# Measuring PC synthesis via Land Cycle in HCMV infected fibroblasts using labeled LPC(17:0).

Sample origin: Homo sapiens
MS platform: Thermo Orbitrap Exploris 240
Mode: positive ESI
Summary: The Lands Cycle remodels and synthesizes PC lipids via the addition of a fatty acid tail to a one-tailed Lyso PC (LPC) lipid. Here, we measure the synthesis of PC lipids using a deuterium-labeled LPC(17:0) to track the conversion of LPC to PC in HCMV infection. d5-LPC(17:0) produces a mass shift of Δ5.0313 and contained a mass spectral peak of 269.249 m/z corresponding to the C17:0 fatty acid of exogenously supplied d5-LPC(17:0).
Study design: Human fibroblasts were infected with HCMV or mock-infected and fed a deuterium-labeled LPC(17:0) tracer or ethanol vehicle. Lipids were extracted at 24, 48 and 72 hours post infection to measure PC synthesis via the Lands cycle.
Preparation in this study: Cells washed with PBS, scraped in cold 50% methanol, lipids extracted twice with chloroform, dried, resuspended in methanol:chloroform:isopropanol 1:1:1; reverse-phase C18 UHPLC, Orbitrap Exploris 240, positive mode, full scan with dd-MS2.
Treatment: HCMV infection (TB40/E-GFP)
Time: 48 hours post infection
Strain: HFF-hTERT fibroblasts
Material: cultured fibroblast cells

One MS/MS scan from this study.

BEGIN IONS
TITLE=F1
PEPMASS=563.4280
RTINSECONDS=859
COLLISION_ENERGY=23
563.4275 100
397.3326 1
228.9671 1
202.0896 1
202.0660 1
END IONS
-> Tentative composition C32H60NaO6+. Another ion of the same compound would help confirm this.
